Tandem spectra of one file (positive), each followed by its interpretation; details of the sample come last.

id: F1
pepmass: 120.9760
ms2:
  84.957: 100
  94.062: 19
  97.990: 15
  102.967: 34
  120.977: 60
Likely inorganic or metal-containing ion. This scan alone may not settle the call. Estimated probability 0.74. tR 222 s.

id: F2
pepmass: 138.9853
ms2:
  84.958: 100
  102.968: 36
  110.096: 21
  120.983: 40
Likely inorganic or metal-containing ion. This scan alone may not settle the call. Estimated probability 0.74. tR 254 s.

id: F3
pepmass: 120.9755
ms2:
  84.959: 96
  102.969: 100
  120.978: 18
Likely inorganic or metal-containing ion. This scan alone may not settle the call. Estimated probability 0.73. tR 241 s.

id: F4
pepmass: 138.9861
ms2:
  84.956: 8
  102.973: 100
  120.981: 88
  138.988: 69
Likely inorganic or metal-containing ion. This scan alone may not settle the call. Estimated probability 0.67. tR 263 s.

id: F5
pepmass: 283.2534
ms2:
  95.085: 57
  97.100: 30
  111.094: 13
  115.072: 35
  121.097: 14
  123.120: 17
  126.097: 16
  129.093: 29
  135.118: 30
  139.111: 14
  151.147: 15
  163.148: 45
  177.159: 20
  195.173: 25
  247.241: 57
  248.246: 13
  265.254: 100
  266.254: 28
No confident match or formula. tR 465 s.

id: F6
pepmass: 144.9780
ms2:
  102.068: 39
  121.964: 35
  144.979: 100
Likely inorganic or metal-containing ion. This scan alone may not settle the call. Estimated probability 0.69. tR 509 s.

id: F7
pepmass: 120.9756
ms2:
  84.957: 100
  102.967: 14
Likely inorganic or metal-containing ion. This scan alone may not settle the call. Estimated probability 0.77. tR 232 s.

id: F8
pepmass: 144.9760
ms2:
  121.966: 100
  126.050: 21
Likely inorganic or metal-containing ion. This scan alone may not settle the call. Estimated probability 0.77. tR 513 s.

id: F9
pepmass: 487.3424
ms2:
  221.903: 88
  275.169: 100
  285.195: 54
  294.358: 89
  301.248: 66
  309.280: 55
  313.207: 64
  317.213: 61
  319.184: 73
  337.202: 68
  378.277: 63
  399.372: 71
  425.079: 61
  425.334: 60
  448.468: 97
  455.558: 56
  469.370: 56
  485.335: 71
Not annotated. tR 415 s.

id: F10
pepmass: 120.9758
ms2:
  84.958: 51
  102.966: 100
Likely inorganic or metal-containing ion. This scan alone may not settle the call. Estimated probability 0.78. tR 360 s.

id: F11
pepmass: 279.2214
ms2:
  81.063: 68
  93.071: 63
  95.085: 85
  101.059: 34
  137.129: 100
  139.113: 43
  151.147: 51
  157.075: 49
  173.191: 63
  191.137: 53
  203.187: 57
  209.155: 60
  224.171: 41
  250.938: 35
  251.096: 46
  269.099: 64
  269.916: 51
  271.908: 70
Fragments with one fitting formula: 173.191 C11H25O+. tR 361 s.

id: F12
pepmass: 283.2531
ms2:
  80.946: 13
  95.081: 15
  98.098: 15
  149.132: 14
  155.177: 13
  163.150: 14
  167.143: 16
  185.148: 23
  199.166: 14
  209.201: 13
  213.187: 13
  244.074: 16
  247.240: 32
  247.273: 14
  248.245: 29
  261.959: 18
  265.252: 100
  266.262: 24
Fragments with one fitting formula: 98.098 C6H12N+. tR 467 s.

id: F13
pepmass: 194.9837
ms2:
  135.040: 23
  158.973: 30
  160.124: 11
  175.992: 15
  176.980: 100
Likely inorganic or metal-containing ion. This scan alone may not settle the call. Estimated probability 0.73. tR 266 s.

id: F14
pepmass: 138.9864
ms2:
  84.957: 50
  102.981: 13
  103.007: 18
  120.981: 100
Likely inorganic or metal-containing ion. This scan alone may not settle the call. Estimated probability 0.64. tR 297 s.

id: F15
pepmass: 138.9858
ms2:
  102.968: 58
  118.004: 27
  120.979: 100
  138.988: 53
Likely inorganic or metal-containing ion. This scan alone may not settle the call. Estimated probability 0.77. tR 249 s.

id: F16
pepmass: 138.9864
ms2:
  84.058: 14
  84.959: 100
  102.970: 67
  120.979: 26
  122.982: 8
Likely inorganic or metal-containing ion. This scan alone may not settle the call. Estimated probability 0.73. tR 239 s.

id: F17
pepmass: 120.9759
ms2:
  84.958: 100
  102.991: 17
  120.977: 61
Likely inorganic or metal-containing ion. This scan alone may not settle the call. Estimated probability 0.75. tR 352 s.

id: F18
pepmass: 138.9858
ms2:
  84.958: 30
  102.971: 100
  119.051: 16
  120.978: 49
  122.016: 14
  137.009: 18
Likely inorganic or metal-containing ion. This scan alone may not settle the call. Estimated probability 0.68. tR 344 s.

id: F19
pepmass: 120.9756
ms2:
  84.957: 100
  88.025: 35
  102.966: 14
Likely inorganic or metal-containing ion. This scan alone may not settle the call. Estimated probability 0.78. tR 234 s.

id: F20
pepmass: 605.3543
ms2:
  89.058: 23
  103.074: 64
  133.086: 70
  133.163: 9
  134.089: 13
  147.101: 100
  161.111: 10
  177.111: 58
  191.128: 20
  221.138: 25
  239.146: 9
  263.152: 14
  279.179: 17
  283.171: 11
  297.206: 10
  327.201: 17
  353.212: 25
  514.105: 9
Fragments with one fitting formula: 89.058 C4H9O2+. Commonly read as 89.058 (polyethylene glycol unit), though other structures fit. tR 192 s.

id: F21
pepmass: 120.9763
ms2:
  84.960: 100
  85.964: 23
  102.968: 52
Likely inorganic or metal-containing ion. Estimated probability 0.80. tR 233 s.

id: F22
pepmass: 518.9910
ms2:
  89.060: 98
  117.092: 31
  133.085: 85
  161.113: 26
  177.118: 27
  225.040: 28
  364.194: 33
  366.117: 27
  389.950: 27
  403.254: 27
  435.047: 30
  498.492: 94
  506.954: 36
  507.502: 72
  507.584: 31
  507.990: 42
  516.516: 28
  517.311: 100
Mass differences fit C5H7NO3 to 389.950. Fragments with one fitting formula: 89.060 C4H9O2+. Commonly read as 89.060 (polyethylene glycol unit), though other structures fit. tR 297 s.

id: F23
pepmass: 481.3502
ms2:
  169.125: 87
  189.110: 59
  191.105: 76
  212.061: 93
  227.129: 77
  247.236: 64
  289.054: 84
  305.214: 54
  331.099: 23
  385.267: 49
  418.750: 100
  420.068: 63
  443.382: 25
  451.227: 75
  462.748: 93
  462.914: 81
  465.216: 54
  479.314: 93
Composition C26H50NaO6+; not identified further. This ion alone may not settle the call. tR 469 s.

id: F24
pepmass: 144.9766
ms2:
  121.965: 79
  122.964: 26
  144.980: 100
Likely inorganic or metal-containing ion. This scan alone may not settle the call. Estimated probability 0.67. tR 516 s.

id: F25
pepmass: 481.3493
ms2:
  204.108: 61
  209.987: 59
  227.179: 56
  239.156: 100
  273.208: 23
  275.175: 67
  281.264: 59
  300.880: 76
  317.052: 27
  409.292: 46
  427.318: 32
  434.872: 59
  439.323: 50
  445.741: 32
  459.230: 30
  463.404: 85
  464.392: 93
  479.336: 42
Best ion formula, uncertain: C26H50NaO6+. This ion alone may not settle the call. Much of the strong signal is not assigned to this ion. tR 475 s.

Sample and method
Source: Homo sapiens
Mass spectrometer: maXis
Study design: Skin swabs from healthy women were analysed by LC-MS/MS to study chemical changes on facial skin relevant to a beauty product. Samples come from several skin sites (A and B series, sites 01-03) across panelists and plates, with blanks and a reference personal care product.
Extract: ethanol-water 1:1
Method: C18 reverse phase, ESI positive, maXis
Clinical group: healthy
Material: facial skin swab
Data set: Shiseido skin samples
